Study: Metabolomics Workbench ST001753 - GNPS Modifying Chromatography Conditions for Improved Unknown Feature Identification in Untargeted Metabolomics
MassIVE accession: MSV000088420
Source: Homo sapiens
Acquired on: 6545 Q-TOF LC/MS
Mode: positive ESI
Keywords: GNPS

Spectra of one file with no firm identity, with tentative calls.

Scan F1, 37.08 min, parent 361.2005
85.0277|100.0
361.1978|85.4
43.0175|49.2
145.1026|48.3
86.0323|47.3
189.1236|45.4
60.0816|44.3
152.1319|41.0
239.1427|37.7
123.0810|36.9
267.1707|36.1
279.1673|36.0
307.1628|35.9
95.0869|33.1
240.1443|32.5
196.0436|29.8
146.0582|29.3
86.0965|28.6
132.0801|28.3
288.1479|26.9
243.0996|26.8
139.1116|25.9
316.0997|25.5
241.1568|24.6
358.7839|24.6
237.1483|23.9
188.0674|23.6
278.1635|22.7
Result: Low-mass fragments fit 139.1116 C9H15O+, 132.0801 C9H10N+, 86.0965 C5H12N+, 85.0277 C4H5O2+, 43.0175 C2H3O+. Possible markers: 86.0965 (leucine or isoleucine immonium), 85.0277 (the acylcarnitine marker).

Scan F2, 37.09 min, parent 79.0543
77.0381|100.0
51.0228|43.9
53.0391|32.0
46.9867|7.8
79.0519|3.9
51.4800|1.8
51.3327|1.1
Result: Best ion formula, uncertain: C6H7+.

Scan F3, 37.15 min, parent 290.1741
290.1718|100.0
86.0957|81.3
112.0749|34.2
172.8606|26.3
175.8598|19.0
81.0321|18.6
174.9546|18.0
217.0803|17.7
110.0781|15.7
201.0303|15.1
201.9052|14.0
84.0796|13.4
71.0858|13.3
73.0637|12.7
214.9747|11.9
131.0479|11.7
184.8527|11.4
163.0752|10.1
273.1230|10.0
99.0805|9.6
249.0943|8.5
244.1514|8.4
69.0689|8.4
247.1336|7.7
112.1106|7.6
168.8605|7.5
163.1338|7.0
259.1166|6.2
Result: Low-mass fragments fit 99.0805 C6H11O+, 86.0957 C5H12N+, 71.0858 C5H11+. Possible markers: 86.0957 (leucine or isoleucine immonium).

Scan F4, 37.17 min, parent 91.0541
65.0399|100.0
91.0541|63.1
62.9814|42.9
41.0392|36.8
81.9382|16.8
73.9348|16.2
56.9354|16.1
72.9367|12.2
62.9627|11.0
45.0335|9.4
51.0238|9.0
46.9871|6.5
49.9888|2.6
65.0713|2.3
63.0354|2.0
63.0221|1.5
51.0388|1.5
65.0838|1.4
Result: Best ion formula, uncertain: C7H7+. The call may need more than this one scan.

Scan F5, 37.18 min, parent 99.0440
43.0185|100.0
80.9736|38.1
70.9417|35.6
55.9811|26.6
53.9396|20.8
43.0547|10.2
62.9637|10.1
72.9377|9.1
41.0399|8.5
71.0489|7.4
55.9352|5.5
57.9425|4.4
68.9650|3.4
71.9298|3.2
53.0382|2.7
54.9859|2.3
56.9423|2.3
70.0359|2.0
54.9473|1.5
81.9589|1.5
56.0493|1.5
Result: Ion formula C5H7O2+; adduct and structure open. Some main peaks are unassigned, so the spectrum may be mixed.

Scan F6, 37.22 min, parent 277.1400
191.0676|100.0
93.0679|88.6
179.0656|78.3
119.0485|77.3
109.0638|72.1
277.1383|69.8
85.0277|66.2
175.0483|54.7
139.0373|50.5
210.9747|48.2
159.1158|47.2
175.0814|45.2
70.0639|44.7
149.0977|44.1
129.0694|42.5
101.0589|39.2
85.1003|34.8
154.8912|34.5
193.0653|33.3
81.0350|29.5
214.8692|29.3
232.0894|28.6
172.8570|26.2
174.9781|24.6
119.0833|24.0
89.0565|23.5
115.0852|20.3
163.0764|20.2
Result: Low-mass fragments fit 85.0277 C4H5O2+.

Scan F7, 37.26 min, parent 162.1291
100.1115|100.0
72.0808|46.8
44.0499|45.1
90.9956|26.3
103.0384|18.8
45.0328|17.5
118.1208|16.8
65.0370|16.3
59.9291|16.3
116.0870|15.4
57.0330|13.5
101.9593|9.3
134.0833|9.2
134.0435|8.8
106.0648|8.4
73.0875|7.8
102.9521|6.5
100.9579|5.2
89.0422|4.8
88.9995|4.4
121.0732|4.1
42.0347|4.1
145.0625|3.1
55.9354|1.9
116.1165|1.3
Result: Neutral losses: C2H6O to 116.0870. Low-mass fragments fit 106.0648 C7H8N+, 100.1115 C6H14N+, 72.0808 C4H10N+, 44.0499 C2H6N+.

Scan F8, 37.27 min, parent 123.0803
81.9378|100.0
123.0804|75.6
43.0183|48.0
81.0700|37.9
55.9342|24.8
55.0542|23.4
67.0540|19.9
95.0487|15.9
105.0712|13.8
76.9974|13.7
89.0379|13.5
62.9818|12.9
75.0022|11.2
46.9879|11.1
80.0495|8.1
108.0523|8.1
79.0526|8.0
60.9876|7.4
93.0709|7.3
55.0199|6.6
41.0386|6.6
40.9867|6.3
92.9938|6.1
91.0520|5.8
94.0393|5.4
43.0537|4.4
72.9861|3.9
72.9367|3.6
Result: Best ion formula, uncertain: C8H11O+. The call may need more than this one scan.

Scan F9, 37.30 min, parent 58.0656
42.0339|100.0 [C2H4N+ loss of CH4]
43.0418|42.4
58.0647|10.0 [C3H8N+ (precursor)]
Result: Best ion formula, uncertain: C3H8N+.
Possible structures (probability): Allylamine, C=CCN as [M+H]+, p=0.07; 1-Amino-2-propanol, CC(O)CN as [M+H-H2O]+, p=0.05; Propyleneimine, CC1CN1 as [M+H]+, p=0.05; Azetidine, C1CNC1 as [M+H]+, p=0.04; other, p=0.79

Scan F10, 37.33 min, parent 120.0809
103.0541|100.0 [C8H7+ loss of NH3]
55.9345|96.5
77.0380|67.9 [C6H5+ loss of C2H5N]
92.0564|26.9
94.0402|21.9
93.0693|20.3 [C7H9+ loss of HCN]
103.0767|18.6
91.0544|18.5 [C7H7+ loss of CH3N]
51.0228|15.7 [C4H3+ loss of C4H7N]
103.0092|13.9
120.0795|13.2 [C8H10N+ (precursor)]
65.0389|13.1 [C5H5+ loss of C3H5N]
69.9383|9.9
80.0480|8.3
105.0553|7.9
67.0285|5.1
102.1153|5.0
43.0429|4.1
69.9766|4.0
103.1352|2.3
92.0895|1.3
Result: Best ion formula, uncertain: C8H10N+. The call may need more than this one scan.

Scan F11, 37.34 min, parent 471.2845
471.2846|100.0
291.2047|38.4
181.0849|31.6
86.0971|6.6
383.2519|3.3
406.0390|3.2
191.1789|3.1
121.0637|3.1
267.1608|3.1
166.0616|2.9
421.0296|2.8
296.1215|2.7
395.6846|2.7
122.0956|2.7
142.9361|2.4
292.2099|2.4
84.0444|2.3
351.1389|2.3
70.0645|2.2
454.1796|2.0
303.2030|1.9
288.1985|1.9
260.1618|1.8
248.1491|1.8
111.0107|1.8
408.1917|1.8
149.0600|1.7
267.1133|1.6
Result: Best ion formula, uncertain: C27H39N2O5+.

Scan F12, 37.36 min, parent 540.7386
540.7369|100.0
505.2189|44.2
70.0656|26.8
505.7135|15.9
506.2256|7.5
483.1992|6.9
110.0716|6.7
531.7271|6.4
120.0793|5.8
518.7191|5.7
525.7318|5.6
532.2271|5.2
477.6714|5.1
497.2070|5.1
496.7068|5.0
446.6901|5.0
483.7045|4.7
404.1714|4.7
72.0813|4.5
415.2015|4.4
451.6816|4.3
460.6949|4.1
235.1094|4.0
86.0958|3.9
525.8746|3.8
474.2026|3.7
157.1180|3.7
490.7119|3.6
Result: Low-mass fragments fit 86.0958 C5H12N+, 72.0813 C4H10N+, 70.0656 C4H8N+. Possible markers: 70.0656 (proline immonium).

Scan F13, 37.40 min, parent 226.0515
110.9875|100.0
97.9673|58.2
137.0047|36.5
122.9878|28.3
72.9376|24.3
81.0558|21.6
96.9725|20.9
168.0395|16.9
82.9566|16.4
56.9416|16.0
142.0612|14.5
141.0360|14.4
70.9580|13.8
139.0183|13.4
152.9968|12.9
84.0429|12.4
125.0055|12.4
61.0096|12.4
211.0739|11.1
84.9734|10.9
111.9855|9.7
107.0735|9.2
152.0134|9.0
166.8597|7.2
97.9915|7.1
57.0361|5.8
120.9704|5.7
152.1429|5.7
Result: No confident match or formula.

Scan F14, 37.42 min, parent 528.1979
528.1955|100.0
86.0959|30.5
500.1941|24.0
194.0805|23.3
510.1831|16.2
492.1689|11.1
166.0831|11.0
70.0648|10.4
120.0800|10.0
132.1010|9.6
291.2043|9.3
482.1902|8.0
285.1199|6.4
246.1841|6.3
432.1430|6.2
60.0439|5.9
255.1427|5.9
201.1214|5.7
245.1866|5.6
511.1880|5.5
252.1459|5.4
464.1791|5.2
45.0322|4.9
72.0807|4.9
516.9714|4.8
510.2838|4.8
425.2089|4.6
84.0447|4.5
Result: Low-mass fragments fit 120.0800 C8H10N+, 86.0959 C5H12N+, 84.0447 C4H6NO+, 72.0807 C4H10N+, 70.0648 C4H8N+, 60.0439 C2H6NO+. Possible markers: 120.0800 (phenylalanine immonium), 86.0959 (leucine or isoleucine immonium), 70.0648 (proline immonium).

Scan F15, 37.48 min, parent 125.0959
55.0543|100.0 [C4H7+ loss of C4H6O]
55.0182|39.1 [C3H3O+ loss of C5H10]
81.0700|33.5 [C6H9+ loss of C2H4O]
79.0534|31.2 [C6H7+ loss of C2H6O]
43.0188|21.4
41.0389|21.0 [C3H5+ loss of C5H8O]
69.0686|15.2
77.0391|12.6 [C6H5+ loss of C2H8O]
65.0404|12.5
80.9727|12.4
62.9825|12.4
71.0126|9.8
68.9820|9.4
45.0342|8.7 [C2H5O+ loss of C6H8]
125.0949|8.2 [C8H13O+ (precursor)]
106.9528|8.0
91.0531|7.3 [C7H7+ loss of CH6O]
53.0379|6.6 [C4H5+ loss of C4H8O]
110.0328|6.2
43.0555|5.8
57.0332|5.1 [C3H5O+ loss of C5H8]
82.0518|4.7
69.0423|4.3
107.0606|4.2
96.0578|4.1
79.0148|2.7
84.9589|2.4
57.9334|2.0
Result: Ion C8H13O+, likely [M+H]+ of C8H12O; structure open.
Possible structures for C8H12O [M+H]+ (probability): 2,4-Octadienal, CCCC=CC=CC=O, p=0.13; 5,7-octadienal, C=CC=CCCCC=O, p=0.05; 2-ethenyl-2-ethylcyclobutan-1-one, C=CC1(CC)CCC1=O, p=0.05; other, p=0.77

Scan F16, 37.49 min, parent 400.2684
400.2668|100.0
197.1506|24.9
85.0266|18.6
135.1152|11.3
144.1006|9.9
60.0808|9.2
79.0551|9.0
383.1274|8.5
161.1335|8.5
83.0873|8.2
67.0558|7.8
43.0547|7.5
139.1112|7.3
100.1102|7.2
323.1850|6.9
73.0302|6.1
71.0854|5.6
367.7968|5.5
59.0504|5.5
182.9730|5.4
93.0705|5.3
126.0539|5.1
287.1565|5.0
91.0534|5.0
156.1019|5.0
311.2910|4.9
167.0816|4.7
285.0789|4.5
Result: Best ion formula, uncertain: C21H38NO6+.

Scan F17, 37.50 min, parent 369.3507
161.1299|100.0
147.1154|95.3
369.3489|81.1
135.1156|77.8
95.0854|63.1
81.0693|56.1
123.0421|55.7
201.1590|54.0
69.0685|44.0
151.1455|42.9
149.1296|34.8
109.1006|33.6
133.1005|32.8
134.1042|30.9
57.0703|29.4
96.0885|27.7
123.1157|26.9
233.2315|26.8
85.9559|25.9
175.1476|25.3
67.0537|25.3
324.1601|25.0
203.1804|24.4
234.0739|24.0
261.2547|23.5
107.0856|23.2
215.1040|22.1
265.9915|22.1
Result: Ion formula C27H45+; adduct and structure open.

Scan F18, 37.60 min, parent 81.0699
41.0392|100.0 [C3H5+ loss of C3H4]
62.9632|71.6
53.0385|33.1 [C4H5+ loss of C2H4]
77.0372|10.5
41.0654|3.0
52.0309|2.9
Result: Best ion formula, uncertain: C6H9+.

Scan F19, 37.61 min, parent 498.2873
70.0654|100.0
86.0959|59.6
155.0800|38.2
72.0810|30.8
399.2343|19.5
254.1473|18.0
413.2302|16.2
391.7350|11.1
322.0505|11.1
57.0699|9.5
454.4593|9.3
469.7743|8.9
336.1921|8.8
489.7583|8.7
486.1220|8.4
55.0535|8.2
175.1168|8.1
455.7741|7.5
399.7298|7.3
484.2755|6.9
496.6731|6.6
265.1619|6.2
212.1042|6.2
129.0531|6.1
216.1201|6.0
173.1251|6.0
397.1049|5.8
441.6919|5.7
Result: Low-mass fragments fit 86.0959 C5H12N+, 72.0810 C4H10N+, 70.0654 C4H8N+, 57.0699 C4H9+, 55.0535 C4H7+. Possible markers: 86.0959 (leucine or isoleucine immonium), 70.0654 (proline immonium).
